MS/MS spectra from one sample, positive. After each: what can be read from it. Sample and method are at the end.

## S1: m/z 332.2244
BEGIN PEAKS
60.045; 2020 C2H6NO+
81.071; 264
86.098; 8388 C5H12N+
87.056; 1376
95.087; 264
109.067; 221
121.067; 482
121.103; 328
128.109; 960
132.104; 832
139.114; 443
169.089; 409
173.131; 9999
201.127; 4035 C14H17O+
203.131; 431
259.194; 406
279.126; 297
332.220; 259 C20H30NO3+ (precursor)
END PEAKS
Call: Best ion formula, uncertain: C20H30NO3+. The call may need more than this one scan. (p = 0.66). RT = 4.2 min

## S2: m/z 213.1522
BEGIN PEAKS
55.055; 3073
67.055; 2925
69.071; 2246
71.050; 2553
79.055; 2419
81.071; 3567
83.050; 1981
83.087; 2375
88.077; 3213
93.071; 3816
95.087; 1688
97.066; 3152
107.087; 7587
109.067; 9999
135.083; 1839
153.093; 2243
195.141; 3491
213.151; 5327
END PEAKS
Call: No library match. Formula: undetermined. Mass differences fit H2O to 195.141. RT = 4.2 min

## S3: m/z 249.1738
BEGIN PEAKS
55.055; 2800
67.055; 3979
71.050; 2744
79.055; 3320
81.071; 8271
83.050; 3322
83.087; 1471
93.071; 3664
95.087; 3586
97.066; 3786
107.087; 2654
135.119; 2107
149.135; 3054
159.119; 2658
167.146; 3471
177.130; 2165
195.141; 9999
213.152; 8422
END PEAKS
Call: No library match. Formula: undetermined. Mass differences fit 2 H2O to 213.152, 3 H2O to 195.141. Small ions: 83.087 C6H11+, 71.050 C4H7O+, 55.055 C4H7+. RT = 4.2 min

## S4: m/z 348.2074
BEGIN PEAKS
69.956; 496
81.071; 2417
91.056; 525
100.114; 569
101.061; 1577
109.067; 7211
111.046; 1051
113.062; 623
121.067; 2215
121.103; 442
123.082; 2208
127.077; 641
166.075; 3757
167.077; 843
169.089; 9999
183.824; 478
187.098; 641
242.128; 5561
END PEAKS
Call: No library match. Formula: undetermined. Small ions: 101.061 C5H9O2+, 100.114 C6H14N+, 81.071 C6H9+. RT = 4.2 min

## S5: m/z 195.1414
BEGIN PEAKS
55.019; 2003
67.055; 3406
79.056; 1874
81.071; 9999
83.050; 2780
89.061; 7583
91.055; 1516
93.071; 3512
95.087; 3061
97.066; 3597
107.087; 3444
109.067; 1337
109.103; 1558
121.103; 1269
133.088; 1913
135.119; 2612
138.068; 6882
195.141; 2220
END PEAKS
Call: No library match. Formula: undetermined. Mass differences fit C2H4O2 to 135.119. Small ions: 97.066 C6H9O+, 95.087 C7H11+, 93.071 C7H9+, 79.056 C6H7+. RT = 4.2 min

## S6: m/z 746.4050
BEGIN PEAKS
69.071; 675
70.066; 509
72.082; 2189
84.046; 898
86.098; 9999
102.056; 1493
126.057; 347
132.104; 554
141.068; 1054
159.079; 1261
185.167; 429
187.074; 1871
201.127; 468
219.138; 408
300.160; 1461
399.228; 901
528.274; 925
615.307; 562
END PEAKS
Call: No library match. Formula: undetermined. Small ions: 102.056 C4H8NO2+, 86.098 C5H12N+, 84.046 C4H6NO+, 72.082 C4H10N+, 70.066 C4H8N+, 69.071 C5H9+. Possible markers: 86.098 (leucine or isoleucine immonium). RT = 4.2 min

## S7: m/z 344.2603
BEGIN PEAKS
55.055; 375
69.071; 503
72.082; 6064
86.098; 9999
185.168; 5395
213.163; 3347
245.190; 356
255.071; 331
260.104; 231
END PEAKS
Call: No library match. Formula: undetermined. Small ions: 86.098 C5H12N+, 72.082 C4H10N+, 69.071 C5H9+. Possible markers: 86.098 (leucine or isoleucine immonium). RT = 4.2 min

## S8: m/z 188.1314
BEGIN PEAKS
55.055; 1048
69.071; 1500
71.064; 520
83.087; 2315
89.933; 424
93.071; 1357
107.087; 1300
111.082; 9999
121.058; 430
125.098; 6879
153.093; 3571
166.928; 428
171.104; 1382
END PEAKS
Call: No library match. Formula: undetermined. Mass differences fit NH3 to 171.104, H2O + NH3 to 153.093. RT = 4.3 min

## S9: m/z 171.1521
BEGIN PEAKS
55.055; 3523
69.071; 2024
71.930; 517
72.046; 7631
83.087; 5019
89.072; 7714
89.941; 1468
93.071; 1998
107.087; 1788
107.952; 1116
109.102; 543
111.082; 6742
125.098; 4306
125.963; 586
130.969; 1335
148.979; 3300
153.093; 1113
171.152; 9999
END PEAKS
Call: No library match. Formula: undetermined. Small ions: 109.102 C8H13+, 89.072 C3H9N2O+, 83.087 C6H11+, 72.046 C3H6NO+, 69.071 C5H9+, 55.055 C4H7+. RT = 4.3 min

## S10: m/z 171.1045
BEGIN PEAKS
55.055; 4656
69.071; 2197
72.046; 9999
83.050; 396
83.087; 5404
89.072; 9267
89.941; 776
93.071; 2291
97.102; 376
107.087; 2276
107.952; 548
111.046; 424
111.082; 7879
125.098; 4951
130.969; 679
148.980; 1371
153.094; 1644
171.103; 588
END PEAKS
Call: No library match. Formula: undetermined. Mass differences fit H2O to 153.094, CH2O2 to 125.098, C2H4O2 to 111.082, CH2O2 + H2O to 107.087. Small ions: 107.087 C8H11+, 93.071 C7H9+, 83.087 C6H11+, 69.071 C5H9+, 55.055 C4H7+. RT = 4.3 min

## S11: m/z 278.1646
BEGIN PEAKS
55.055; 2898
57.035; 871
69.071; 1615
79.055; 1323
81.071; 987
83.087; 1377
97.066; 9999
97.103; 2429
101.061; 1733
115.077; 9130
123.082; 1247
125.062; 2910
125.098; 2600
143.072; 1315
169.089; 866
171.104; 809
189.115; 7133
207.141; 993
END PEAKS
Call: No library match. Formula: undetermined. Small ions: 97.103 C7H13+, 97.066 C6H9O+, 83.087 C6H11+, 81.071 C6H9+, 79.055 C6H7+, 69.071 C5H9+, 57.035 C3H5O+, 55.055 C4H7+. RT = 4.3 min

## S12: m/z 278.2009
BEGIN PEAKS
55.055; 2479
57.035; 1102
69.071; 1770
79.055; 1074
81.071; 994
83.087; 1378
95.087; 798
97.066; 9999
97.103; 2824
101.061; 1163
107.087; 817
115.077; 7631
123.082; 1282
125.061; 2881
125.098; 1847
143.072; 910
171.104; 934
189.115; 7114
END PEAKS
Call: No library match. Formula: undetermined. Small ions: 97.103 C7H13+, 83.087 C6H11+, 69.071 C5H9+, 57.035 C3H5O+, 55.055 C4H7+. RT = 4.3 min

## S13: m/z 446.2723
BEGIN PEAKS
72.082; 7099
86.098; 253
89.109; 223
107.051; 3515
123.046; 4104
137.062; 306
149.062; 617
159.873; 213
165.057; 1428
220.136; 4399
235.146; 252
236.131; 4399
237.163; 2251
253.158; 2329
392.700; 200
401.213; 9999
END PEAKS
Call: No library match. Formula: undetermined. Mass differences fit C2H7N to 401.213. Small ions: 72.082 C4H10N+. RT = 4.3 min

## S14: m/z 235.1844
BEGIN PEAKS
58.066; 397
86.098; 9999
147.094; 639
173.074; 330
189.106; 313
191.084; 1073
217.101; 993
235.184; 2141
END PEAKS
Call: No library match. Tentative formulas, best first: C11H27N2OS+ 0.35. Small ions: 86.098 C5H12N+. Possible markers: 86.098 (leucine or isoleucine immonium). RT = 4.3 min

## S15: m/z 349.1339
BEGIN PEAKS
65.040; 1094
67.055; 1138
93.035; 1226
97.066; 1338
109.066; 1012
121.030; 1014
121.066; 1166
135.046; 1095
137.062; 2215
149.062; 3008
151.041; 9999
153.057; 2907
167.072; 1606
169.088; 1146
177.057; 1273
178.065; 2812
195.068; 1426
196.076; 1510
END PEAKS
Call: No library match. Tentative formulas, best first: C16H21N4O3S+ 0.46. Small ions: 109.066 C7H9O+, 97.066 C6H9O+, 67.055 C5H7+, 65.040 C5H5+. RT = 4.3 min

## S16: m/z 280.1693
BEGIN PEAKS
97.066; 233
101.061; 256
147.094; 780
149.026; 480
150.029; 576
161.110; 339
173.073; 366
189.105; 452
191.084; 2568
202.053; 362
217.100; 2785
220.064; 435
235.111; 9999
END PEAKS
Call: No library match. Tentative formulas, best first: C19H22NO+ 0.91. If right, neutral C19H21NO, [M+H]+. Under C19H22NO+: assigned ions: 235.111 C17H15O+, 217.100 C17H13+, 191.084 C15H11+. Mass differences fit C2H7N to 235.111. RT = 4.3 min

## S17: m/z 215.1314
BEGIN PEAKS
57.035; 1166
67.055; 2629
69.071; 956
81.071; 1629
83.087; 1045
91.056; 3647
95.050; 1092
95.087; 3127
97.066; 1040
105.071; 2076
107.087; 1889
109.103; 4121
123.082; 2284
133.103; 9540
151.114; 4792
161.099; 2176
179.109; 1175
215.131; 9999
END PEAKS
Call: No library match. Formula: undetermined. Mass differences fit 2 H2O to 179.109, 3 H2O to 161.099, CH2O2 + H2O to 151.114. Small ions: 107.087 C8H11+, 95.087 C7H11+, 83.087 C6H11+, 81.071 C6H9+, 69.071 C5H9+, 67.055 C5H7+. RT = 4.3 min

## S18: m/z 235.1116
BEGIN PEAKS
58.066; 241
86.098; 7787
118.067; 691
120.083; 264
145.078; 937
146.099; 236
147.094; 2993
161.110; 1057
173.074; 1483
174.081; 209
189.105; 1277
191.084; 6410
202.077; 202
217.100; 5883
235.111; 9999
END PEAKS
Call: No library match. Tentative formulas, best first: C9H19N2O3S+ 0.45. Mass differences fit H2O to 217.100, CH2O2 to 189.105, C2H2O3 to 161.110. Small ions: 86.098 C5H12N+. Possible markers: 86.098 (leucine or isoleucine immonium). RT = 4.3 min

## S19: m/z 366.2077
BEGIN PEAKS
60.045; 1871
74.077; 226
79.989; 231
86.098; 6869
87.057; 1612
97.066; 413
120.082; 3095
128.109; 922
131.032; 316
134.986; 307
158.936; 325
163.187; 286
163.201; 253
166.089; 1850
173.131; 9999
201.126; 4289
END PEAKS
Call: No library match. Formula: undetermined. Small ions: 128.109 C7H14NO+, 87.057 C3H7N2O+, 86.098 C5H12N+, 60.045 C2H6NO+. Possible markers: 86.098 (leucine or isoleucine immonium). RT = 4.3 min

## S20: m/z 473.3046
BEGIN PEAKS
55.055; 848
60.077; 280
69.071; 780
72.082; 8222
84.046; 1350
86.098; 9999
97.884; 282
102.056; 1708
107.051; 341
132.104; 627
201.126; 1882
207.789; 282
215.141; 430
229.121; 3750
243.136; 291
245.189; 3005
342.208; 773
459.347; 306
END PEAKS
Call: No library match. Tentative formulas, best first: C24H45N2O5S+ 0.14. Small ions: 102.056 C4H8NO2+, 86.098 C5H12N+, 84.046 C4H6NO+, 72.082 C4H10N+, 69.071 C5H9+, 55.055 C4H7+. Possible markers: 86.098 (leucine or isoleucine immonium). RT = 4.4 min

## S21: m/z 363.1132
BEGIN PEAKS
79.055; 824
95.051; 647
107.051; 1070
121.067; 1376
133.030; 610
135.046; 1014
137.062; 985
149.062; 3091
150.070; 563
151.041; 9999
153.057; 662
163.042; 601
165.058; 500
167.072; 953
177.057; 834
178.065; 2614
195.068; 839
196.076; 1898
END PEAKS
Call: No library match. Tentative formulas, best first: C16H19N4O4S+ 0.53. If right, neutral C16H18N4O4S, [M+H]+. Under C16H19N4O4S+: assigned ions: 165.058 C6H13O3S+, 163.042 C6H11O3S+, 150.070 C4H12N3OS+, 95.051 C6H7O+, 79.055 C6H7+. RT = 4.4 min

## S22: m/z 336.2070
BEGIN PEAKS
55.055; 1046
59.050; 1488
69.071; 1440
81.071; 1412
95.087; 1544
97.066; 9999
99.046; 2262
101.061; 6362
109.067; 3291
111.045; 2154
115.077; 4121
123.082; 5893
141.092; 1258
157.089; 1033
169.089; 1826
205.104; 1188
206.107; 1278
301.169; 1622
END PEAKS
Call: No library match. Formula: undetermined. Mass differences fit H2O + NH3 to 301.169. Small ions: 141.092 C8H13O2+, 115.077 C6H11O2+, 111.045 C6H7O2+, 101.061 C5H9O2+, 99.046 C5H7O2+, 97.066 C6H9O+, 95.087 C7H11+, 81.071 C6H9+, 69.071 C5H9+, 59.050 C3H7O+, 55.055 C4H7+. RT = 4.5 min

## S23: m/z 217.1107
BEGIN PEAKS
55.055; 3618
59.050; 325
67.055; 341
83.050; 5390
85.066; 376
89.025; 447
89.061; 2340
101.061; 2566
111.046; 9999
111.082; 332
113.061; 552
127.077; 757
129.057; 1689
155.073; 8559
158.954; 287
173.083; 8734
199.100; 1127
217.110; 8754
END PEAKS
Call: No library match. Formula: undetermined. Mass differences fit H2O to 199.100. Small ions: 83.050 C5H7O+, 55.055 C4H7+. RT = 4.5 min

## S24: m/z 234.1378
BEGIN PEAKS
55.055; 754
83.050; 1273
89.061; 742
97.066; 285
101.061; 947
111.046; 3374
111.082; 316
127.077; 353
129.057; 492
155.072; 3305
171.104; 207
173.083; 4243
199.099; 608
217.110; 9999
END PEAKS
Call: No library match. Formula: undetermined. Mass differences fit NH3 to 217.110. Small ions: 83.050 C5H7O+, 55.055 C4H7+. RT = 4.5 min

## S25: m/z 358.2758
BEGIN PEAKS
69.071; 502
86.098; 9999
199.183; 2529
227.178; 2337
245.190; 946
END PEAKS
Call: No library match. Tentative formulas, best first: C23H36NO2+ 0.67. If right, neutral C23H35NO2, [M+H]+. Under C23H36NO2+: peaks explained: 245.190 C17H25O+, 227.178 C17H23+, 86.098 C5H12N+, 69.071 C5H9+. RT = 4.5 min

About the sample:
Species: Mus musculus
Instrument: Q Exactive
Study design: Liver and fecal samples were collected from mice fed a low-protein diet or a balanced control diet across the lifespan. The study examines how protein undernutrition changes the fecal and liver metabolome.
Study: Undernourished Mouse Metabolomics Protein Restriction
